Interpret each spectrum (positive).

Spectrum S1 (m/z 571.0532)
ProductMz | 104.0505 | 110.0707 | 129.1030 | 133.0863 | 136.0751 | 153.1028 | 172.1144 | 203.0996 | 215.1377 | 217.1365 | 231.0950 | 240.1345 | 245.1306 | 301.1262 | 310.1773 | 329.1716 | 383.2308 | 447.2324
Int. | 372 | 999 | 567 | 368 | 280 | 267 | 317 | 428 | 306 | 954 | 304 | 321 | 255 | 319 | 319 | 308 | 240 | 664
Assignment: Small ions: 153.1028 C8H13N2O+, 129.1030 C6H13N2O+. Retention 372 s.

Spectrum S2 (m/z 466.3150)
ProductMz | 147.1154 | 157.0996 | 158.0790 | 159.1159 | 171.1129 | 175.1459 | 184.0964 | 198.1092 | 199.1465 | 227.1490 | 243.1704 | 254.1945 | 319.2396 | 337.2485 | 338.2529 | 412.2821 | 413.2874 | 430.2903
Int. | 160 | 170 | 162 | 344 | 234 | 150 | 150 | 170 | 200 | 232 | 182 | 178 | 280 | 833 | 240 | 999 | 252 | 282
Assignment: [M+H]+ of C26H43NO6; probably glycocholic acid, CC(CCC(=O)NCC(=O)O)C1CCC2C3C(O)CC4CC(O)CCC4(C)C3CC(O)C12C or a near isomer. Retention 374 s.

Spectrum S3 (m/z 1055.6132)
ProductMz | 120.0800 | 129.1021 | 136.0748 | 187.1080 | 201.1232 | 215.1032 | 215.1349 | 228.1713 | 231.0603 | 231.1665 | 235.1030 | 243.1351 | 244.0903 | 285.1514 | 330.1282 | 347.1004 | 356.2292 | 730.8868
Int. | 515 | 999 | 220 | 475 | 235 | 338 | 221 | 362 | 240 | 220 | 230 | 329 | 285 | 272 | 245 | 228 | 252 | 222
annotation | C8H10N+ | C6H13N2O+ | C8H10NO+ | C8H15N2O3+ | C9H17N2O3+ | - | - | - | - | - | - | - | - | - | - | - | - | -
Assignment: Best ion formula, uncertain: C54H93N2O14P2+. Another ion of the same compound would help confirm this. (p = 0.54). Retention 394 s.

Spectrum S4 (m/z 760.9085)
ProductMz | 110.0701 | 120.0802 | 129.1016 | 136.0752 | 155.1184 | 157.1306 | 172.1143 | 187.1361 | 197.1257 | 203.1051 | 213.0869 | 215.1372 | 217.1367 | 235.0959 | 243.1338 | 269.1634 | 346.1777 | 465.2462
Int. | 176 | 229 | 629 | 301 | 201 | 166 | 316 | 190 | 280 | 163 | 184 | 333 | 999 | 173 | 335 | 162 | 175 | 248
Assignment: Small ions: 155.1184 C8H15N2O+, 120.0802 C8H10N+. Retention 396 s.

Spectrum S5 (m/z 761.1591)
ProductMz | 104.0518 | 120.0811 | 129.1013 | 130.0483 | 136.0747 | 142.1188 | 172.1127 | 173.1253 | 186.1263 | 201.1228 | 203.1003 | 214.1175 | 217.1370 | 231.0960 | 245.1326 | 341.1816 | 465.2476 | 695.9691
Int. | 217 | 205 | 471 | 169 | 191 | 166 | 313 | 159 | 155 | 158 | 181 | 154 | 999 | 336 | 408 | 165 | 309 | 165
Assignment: Small ions: 172.1127 C12H14N+, 120.0811 C8H10N+. Retention 398 s.

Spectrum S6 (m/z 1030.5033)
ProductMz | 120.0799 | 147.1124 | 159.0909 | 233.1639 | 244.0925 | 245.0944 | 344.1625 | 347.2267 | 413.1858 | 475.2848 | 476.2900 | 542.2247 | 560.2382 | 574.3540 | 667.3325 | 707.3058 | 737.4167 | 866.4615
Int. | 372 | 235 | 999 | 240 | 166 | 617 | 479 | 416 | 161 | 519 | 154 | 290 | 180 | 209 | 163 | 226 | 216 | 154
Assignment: Small ions: 159.0909 C10H11N2+. Retention 416 s.

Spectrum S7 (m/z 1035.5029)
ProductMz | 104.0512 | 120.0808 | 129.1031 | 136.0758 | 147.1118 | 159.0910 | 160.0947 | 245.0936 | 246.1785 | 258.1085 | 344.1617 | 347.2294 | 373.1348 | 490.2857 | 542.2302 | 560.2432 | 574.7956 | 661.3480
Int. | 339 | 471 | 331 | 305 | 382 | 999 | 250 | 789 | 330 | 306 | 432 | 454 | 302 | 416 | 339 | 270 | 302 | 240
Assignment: Small ions: 147.1118 C6H15N2O2+, 129.1031 C6H13N2O+, 120.0808 C8H10N+. Retention 428 s.

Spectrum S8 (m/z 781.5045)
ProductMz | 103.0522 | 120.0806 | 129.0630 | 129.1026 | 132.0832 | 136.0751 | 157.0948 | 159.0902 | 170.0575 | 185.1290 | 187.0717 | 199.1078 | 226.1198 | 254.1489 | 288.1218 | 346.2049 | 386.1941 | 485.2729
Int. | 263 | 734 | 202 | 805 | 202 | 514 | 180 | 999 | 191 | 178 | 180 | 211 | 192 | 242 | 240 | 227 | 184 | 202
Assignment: Small ions: 120.0806 C8H10N+. Retention 428 s.

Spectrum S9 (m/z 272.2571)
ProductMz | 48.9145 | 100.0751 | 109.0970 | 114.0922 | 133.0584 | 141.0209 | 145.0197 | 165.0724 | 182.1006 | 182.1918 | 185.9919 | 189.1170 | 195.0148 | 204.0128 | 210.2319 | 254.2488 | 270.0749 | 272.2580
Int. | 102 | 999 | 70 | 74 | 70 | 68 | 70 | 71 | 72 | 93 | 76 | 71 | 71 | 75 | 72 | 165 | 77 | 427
annotation | - | C5H10NO+ | - | C6H12NO+ | - | - | - | - | - | - | - | - | - | - | - | C16H32NO+ loss of H2O | - | C16H34NO2+ (precursor)
Assignment: C16H34NO2+; most likely C16H33NO2 as [M+H]+. No structure assigned. (p = 0.90). Retention 444 s.

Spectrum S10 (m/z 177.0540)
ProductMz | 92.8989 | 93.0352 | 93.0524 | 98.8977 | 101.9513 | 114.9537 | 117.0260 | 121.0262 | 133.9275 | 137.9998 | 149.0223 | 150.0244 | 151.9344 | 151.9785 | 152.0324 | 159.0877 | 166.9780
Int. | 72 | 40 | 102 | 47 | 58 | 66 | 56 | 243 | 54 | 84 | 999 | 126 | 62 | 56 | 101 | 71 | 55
annotation | - | - | - | - | - | - | - | - | - | - | C8H5O3+ loss of C2H4 | - | - | - | - | - | -
Assignment: Tentatively Monoethyl phthalate, CCOC(=O)c1ccccc1C(=O)O (C10H10O4, [M+H-H2O]+). Likely class: Benzene and substituted derivatives. This scan alone may not settle the call. (p = 0.56). Retention 465 s.
Possible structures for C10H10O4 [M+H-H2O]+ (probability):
Monoethyl phthalate, CCOC(=O)c1ccccc1C(=O)O, p=0.56
other, p=0.44

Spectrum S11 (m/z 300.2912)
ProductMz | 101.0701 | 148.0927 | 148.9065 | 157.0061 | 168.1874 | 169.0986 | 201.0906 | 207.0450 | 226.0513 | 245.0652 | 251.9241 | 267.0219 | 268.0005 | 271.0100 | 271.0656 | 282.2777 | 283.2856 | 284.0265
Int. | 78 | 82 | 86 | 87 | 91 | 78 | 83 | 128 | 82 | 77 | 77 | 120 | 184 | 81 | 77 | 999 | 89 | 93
annotation | - | - | - | - | - | - | - | - | - | - | - | - | - | - | - | C18H36NO+ loss of H2O | - | -
Assignment: Best ion formula, uncertain: C18H38NO2+. (p = 0.66). Retention 504 s.

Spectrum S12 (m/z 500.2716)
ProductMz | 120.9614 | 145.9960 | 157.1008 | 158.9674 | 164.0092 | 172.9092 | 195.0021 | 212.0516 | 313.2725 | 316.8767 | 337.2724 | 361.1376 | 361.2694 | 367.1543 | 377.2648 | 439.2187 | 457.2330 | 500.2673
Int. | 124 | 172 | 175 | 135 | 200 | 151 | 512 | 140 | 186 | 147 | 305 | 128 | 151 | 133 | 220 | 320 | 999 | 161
annotation | - | C2H6NNaO3P+ | C12H13+ | - | - | - | C3H9NaO6P+ | - | C19H37O3+ | - | - | - | C21H38NaO3+ | - | C21H38NaO4+ | C21H37NaO6P+ loss of C2H7NO | C21H39NaO7P+ loss of C2H5N | -
Assignment: Probably LPE 18:2, C23H44NO7P, as [M+Na]+. (p = 0.74). Retention 505 s.

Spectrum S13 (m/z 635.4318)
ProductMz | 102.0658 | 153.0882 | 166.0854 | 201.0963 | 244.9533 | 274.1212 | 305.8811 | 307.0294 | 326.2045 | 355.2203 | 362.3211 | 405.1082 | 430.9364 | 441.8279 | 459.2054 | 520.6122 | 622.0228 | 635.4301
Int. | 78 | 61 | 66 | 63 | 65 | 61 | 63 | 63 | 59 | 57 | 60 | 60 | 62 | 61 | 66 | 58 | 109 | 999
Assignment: Best ion formula, uncertain: C31H64NaO11+. Another ion of the same compound would help confirm this. Retention 542 s.

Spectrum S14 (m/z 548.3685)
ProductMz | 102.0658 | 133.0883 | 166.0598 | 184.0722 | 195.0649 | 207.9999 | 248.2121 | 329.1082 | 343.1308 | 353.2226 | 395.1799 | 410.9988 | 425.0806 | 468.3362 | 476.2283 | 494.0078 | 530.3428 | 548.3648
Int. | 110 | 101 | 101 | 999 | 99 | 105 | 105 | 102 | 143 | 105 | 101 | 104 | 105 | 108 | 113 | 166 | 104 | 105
annotation | - | - | - | C5H15NO4P+ | C10H11O4+ | C5H7NO6P+ | - | - | - | - | - | - | - | - | - | - | - | C28H55NO7P+ (precursor)
Assignment: Best ion formula, uncertain: C28H55NO7P+. (p = 0.80). Retention 551 s.

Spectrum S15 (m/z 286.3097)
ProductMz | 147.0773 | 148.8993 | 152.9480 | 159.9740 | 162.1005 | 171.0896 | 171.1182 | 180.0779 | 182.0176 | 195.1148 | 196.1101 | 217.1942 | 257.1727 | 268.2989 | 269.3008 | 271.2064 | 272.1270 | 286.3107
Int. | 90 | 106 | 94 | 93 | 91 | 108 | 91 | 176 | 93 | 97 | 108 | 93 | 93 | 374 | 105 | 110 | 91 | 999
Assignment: Best ion formula, uncertain: C18H40NO+. Retention 554 s.

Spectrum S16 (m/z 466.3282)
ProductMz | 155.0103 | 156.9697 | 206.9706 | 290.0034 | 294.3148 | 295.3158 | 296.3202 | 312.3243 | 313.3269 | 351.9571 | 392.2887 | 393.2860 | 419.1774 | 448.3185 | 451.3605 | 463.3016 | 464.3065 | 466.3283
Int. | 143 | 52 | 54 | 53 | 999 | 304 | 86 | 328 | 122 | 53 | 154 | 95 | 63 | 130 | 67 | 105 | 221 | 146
annotation | C3H8O5P+ | - | - | - | C20H40N+ | - | - | C20H42NO+ | - | - | C20H43NO4P+ loss of C3H6O2 | - | - | C23H47NO5P+ loss of H2O | - | - | - | C23H49NO6P+ (precursor)
Assignment: Probably LPE O-18:1, C23H48NO6P, as [M+H]+. (p = 0.74). Retention 575 s.

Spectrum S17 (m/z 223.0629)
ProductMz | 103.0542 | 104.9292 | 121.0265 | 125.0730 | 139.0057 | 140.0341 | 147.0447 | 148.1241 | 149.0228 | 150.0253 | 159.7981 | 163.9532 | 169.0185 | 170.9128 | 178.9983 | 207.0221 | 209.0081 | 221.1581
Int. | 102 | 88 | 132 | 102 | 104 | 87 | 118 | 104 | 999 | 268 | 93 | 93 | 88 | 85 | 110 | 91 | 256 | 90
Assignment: Small ions: 103.0542 C8H7+. Retention 589 s.

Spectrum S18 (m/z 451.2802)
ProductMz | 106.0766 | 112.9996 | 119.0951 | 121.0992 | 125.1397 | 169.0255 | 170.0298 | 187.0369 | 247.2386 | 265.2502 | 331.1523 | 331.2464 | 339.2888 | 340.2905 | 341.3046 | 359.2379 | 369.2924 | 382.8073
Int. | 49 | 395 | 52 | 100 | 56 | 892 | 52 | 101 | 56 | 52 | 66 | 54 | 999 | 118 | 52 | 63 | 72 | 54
annotation | - | CH6O4P+ | - | - | - | C4H10O5P+ | - | - | - | C18H33O+ | - | - | C21H39O3+ | - | C21H41O3+ | - | - | -
Assignment: Tentatively CCCCCCCCC=CCCCCCCCC(=O)OCC(O)COP(=O)(O)OC or a related isomer (C22H43O7P, [M+H]+). (p = 0.51). Retention 595 s.
Possible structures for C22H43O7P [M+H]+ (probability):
CCCCCCCCC=CCCCCCCCC(=O)OCC(O)COP(=O)(O)OC, p=0.51
CCCCCCCCC=CCCCCCCCC(=O)OC(CO)COP(=O)(O)OC, p=0.07
other, p=0.42

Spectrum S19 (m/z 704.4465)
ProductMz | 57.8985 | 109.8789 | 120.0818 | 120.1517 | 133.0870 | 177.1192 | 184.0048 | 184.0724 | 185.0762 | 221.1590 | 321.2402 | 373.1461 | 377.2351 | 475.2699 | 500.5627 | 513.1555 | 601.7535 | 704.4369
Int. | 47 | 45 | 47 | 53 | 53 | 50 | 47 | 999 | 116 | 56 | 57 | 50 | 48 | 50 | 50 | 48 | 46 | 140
annotation | - | - | - | - | - | - | - | C5H15NO4P+ | - | - | C20H33O3+ | - | - | - | - | - | - | -
Assignment: A weak lead: PC 28:3;O2, C36H66NO10P, [M+H]+. This scan alone may not settle the call. (p = 0.69). Retention 599 s.

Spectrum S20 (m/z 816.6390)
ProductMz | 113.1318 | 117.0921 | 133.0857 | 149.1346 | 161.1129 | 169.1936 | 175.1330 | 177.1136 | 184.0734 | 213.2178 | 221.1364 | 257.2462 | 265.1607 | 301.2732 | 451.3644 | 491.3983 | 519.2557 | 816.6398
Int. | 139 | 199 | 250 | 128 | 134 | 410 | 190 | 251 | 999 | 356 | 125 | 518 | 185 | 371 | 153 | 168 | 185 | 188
annotation | C8H17+ | - | - | - | - | C12H25+ | C9H19O3+ | - | C5H15NO4P+ | - | - | C16H33O2+ | - | C18H37O3+ | - | - | - | C46H91NO8P+ (precursor)
Assignment: A weak lead: PC 38:1, C46H90NO8P, [M+H]+. This scan alone may not settle the call. (p = 0.68). Retention 691 s.

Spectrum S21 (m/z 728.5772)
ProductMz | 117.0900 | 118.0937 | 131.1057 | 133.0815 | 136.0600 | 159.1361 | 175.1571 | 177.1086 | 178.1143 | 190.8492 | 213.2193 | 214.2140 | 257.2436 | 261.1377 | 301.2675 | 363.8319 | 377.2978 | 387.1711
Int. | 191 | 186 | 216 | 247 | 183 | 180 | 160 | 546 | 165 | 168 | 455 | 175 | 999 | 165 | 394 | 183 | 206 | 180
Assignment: Not annotated. Retention 702 s.

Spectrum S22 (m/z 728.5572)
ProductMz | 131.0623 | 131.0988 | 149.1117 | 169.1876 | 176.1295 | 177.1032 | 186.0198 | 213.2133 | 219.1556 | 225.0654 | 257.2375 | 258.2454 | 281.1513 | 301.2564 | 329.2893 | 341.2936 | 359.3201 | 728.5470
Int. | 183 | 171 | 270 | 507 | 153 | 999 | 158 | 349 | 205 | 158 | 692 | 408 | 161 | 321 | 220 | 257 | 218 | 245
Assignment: Composition C41H79NO7P+; not identified further. This scan alone may not settle the call. Retention 703 s.

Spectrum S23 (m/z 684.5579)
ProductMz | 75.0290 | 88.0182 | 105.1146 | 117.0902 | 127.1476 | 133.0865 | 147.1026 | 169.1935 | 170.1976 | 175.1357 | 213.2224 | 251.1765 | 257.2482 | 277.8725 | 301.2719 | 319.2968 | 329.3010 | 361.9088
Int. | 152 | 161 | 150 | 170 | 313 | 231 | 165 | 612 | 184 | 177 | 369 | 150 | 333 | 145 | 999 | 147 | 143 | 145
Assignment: Small ions: 169.1935 C12H25+, 127.1476 C9H19+, 105.1146 C3H13N4+. Retention 712 s.

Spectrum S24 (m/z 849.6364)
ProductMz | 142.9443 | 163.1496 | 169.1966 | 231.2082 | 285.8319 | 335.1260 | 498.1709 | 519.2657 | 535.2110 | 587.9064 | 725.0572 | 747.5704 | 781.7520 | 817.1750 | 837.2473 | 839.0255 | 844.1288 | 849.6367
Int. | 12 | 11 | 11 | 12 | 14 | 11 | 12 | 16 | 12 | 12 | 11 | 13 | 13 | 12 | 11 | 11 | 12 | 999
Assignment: Best ion formula, uncertain: C45H90N2O10P+. Another ion of the same compound would help confirm this. Retention 736 s.

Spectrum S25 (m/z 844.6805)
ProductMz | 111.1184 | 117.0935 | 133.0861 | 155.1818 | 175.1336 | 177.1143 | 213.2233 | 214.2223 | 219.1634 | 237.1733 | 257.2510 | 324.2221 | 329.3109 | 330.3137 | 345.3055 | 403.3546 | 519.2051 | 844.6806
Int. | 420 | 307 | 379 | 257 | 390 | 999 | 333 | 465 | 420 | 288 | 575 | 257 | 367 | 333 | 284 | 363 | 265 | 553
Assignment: Best ion formula, uncertain: C48H95NO8P+. This scan alone may not settle the call. Retention 737 s.

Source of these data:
Organism: Homo sapiens
MS platform: maXis
Method: aqueous extract, maXis
Material: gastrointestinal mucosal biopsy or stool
Dataset: Human dataset
